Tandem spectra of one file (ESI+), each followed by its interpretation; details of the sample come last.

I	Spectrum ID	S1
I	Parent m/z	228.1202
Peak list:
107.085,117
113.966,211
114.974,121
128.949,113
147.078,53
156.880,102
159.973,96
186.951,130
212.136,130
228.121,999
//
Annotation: Ion formula C9H19NNaO4+; adduct and structure open. This ion alone may not settle the call. Observed at 0.8 min.

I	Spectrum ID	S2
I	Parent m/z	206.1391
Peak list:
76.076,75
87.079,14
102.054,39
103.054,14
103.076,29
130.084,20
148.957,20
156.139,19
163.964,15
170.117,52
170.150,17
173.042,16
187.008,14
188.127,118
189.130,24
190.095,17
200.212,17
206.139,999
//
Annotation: Tentatively Dexpanthenol, CC(C)(CO)C(O)C(=O)NCCCO (C9H19NO4, [M+H]+). Estimated probability 0.56. Observed at 0.8 min.
Structure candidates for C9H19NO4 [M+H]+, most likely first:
Dexpanthenol, CC(C)(CO)C(O)C(=O)NCCCO: 0.56
2,4-dihydroxy-N-(3-hydroxypropyl)-2,3-dimethylbutanamide, CC(CO)C(C)(O)C(=O)NCCCO: 0.04
not listed: 0.40
Peak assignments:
206.139: C9H20NO4+ (precursor)
188.127: C9H18NO3+ (H2O lost)
170.117: C9H16NO2+ (2 H2O lost)
103.076: C5H11O2+ (C4H9NO2 lost)
103.054: C8H7+ (CH13NO4 lost)
102.054: C4H8NO2+ (C5H12O2 lost)
87.079: C5H11O+ (C4H9NO3 lost)
76.076: C3H10NO+ (C6H10O3 lost)

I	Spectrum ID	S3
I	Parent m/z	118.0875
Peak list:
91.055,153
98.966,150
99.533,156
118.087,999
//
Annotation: Best ion formula, uncertain: C5H12NO2+. A better scan would help confirm this. Observed at 0.8 min.

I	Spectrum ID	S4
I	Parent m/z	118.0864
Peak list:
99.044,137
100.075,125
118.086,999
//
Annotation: Best ion formula, uncertain: C5H12NO2+. A better scan would help confirm this. Observed at 0.9 min.

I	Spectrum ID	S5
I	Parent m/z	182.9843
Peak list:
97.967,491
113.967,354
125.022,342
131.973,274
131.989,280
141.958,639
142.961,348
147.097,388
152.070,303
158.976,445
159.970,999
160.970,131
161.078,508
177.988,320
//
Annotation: Reads as inorganic or metal-containing ion. A better scan would help confirm this. Estimated probability 0.78. Observed at 0.9 min.

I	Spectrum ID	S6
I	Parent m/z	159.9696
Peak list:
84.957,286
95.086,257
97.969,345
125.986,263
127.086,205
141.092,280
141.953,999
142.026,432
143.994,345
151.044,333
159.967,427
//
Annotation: Best ion formula, uncertain: C4H2NO4S+. A better scan would help confirm this. Some main peaks are unassigned, so the spectrum may be mixed. Observed at 1.0 min.

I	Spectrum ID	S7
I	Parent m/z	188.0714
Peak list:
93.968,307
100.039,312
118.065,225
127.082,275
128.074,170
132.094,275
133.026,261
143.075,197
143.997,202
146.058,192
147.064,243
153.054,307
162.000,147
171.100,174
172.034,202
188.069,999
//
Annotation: Best ion formula, uncertain: C11H10NO2+. A better scan would help confirm this. Some main peaks are unassigned, so the spectrum may be mixed. Observed at 1.1 min.

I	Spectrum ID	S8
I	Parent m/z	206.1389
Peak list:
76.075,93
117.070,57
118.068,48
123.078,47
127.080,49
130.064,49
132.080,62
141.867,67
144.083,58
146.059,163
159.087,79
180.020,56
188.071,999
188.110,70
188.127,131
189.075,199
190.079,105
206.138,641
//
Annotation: Ion formula C9H20NO4+; adduct and structure open. Some main peaks are unassigned, so the spectrum may be mixed. Observed at 1.2 min.

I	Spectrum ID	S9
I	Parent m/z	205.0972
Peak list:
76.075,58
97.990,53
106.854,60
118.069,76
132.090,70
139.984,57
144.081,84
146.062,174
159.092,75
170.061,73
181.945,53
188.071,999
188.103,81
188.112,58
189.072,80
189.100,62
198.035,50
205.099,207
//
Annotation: C11H13N2O2+; most likely C11H12N2O2 as [M+H]+. No structure assigned. Estimated probability 0.85. Observed at 1.3 min.
Structure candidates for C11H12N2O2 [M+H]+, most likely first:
2-(1H-indol-3-ylmethylamino)acetic acid, O=C(O)CNCc1c[nH]c2ccccc12: 0.13
Tryptophan, NC(Cc1c[nH]c2ccccc12)C(=O)O: 0.06
not listed: 0.81
Peak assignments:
205.099: C11H13N2O2+ (precursor)
188.071: C11H10NO2+ (NH3 lost)
170.061: C11H8NO+ (H2O + NH3 lost)
159.092: C10H11N2+ (CH2O2 lost)
144.081: C10H10N+ (CH3NO2 lost)

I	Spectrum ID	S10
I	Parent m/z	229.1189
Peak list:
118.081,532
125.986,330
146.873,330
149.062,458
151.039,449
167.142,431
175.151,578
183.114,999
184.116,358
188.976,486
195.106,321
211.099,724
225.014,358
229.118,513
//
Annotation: Ion formula C10H17N2O4+; adduct and structure open. A better scan would help confirm this. Some main peaks are unassigned, so the spectrum may be mixed. Observed at 1.3 min.

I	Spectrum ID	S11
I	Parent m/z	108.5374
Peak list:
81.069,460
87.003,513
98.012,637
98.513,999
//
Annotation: Reads as inorganic or metal-containing ion. A better scan would help confirm this. Estimated probability 0.76. Observed at 1.3 min.

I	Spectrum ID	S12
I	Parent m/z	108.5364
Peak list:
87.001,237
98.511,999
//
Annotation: Reads as inorganic or metal-containing ion. A better scan would help confirm this. Estimated probability 0.78. Observed at 1.3 min.

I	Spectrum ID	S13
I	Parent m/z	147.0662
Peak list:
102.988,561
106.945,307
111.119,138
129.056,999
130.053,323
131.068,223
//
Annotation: Ion formula C6H11O4+; adduct and structure open. A better scan would help confirm this. Some main peaks are unassigned, so the spectrum may be mixed. Observed at 1.3 min.

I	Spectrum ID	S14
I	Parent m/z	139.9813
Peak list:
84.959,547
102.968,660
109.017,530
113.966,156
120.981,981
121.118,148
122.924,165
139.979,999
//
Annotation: Reads as inorganic or metal-containing ion. A better scan would help confirm this. Estimated probability 0.77. Observed at 1.3 min.

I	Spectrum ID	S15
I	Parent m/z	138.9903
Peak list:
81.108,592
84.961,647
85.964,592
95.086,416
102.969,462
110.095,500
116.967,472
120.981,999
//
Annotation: Reads as inorganic or metal-containing ion. A better scan would help confirm this. Estimated probability 0.77. Observed at 1.4 min.

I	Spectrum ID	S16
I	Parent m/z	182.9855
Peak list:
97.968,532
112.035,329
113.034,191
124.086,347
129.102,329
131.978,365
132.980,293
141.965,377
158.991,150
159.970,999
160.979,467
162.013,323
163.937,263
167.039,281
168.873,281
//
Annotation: Reads as inorganic or metal-containing ion. A better scan would help confirm this. Estimated probability 0.78. Observed at 1.4 min.

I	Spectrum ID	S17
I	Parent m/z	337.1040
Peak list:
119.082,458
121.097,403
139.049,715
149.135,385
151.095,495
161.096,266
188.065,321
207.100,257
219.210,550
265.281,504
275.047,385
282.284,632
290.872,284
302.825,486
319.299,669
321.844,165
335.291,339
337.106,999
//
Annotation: Best ion formula, uncertain: C18H18NaO5+. This ion alone may not settle the call. Some main peaks are unassigned, so the spectrum may be mixed. Observed at 1.4 min.

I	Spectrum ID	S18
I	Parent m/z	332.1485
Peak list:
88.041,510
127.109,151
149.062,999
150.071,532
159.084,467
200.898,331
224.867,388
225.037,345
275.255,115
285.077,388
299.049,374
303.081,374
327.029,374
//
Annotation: Best ion formula, uncertain: C18H22NO5+. A better scan would help confirm this. Some main peaks are unassigned, so the spectrum may be mixed. Observed at 1.5 min.

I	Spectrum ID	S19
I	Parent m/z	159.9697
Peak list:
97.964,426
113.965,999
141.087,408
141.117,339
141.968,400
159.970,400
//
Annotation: Best ion formula, uncertain: C4H2NO4S+. A better scan would help confirm this. Observed at 1.6 min.

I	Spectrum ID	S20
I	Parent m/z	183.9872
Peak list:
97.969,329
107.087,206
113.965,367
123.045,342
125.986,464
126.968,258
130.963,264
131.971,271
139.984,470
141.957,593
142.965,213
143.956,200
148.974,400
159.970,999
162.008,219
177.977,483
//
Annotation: Reads as inorganic or metal-containing ion. A better scan would help confirm this. Estimated probability 0.77. Observed at 1.7 min.

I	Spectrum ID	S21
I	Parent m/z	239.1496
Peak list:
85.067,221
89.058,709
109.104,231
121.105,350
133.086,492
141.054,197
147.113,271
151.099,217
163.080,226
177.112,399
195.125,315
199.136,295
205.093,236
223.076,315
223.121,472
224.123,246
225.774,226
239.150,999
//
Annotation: Tentatively pentaethylene glycol, OCCOCCOCCOCCOCCO (C10H22O6, [M+H]+). Some main peaks are unassigned, so the spectrum may be mixed. Observed at 2.0 min.

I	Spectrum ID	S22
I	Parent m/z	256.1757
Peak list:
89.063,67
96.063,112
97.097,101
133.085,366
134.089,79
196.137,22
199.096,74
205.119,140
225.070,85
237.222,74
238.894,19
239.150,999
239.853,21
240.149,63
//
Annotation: Tentatively pentaethylene glycol, OCCOCCOCCOCCOCCO (C10H22O6, [M+NH4]+). This ion alone may not settle the call. Estimated probability 0.51. Observed at 2.0 min.
Peak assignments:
239.150: C10H23O6+ (NH3 lost)
133.085: C6H13O3+ (C4H13NO3 lost)

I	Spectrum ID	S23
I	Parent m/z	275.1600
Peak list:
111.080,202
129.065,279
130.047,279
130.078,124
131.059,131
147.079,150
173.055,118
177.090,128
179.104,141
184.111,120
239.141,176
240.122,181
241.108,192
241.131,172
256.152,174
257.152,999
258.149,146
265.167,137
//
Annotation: Best ion formula, uncertain: C12H23N2O5+. A better scan would help confirm this. Estimated probability 0.81. Observed at 2.1 min.
Structure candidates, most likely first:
2-[[(E)-hept-2-enoyl]amino]pentanedioic acid, CCCCC=CC(=O)NC(CCC(=O)O)C(=O)O as [M+NH4]+: 0.11
N(2)-(3-hydroxy-3-methylhexanoyl)-glutamine, CCCC(C)(O)CC(=O)NC(CCC(N)=O)C(=O)O as [M+H]+: 0.06
not listed: 0.83
Peak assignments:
257.152: C12H21N2O4+ (H2O lost)
240.122: C12H18NO4+ (H2O + NH3 lost)
239.141: C12H19N2O3+ (2 H2O lost)
179.104: C6H15N2O4+ (C6H8O lost)
177.090: C11H13O2+ (CH10N2O3 lost)
173.055: C6H9N2O4+ (C6H14O lost)
131.059: C8H7N2+ (C4H16O5 lost)
129.065: C5H9N2O2+ (C7H14O3 lost)
111.080: C7H11O+ (C5H12N2O4 lost)

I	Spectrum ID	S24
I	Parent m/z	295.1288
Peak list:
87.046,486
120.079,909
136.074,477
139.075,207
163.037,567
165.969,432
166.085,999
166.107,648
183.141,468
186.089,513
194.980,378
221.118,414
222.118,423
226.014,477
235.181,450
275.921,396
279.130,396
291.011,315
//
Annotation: Ranked ion formulas (unconfirmed): C14H19N2O5+ (41% of fragment height). Losses from the precursor: C5H7NO3 to 166.085. Observed at 2.1 min.

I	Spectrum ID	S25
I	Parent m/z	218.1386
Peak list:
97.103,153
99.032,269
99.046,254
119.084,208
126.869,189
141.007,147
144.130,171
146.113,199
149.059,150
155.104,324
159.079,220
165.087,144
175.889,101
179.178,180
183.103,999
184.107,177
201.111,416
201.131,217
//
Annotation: Ion formula C10H20NO4+; adduct and structure open. Some main peaks are unassigned, so the spectrum may be mixed. Observed at 2.1 min.

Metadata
Organism or sample type: Homo sapiens
Instrument: maXis
Method: C18 positive ESI, maXis Q-TOF
Material: skin swab, Face
Treatment: common beauty products applied
Time: week 5.5
Clinical group: healthy
Data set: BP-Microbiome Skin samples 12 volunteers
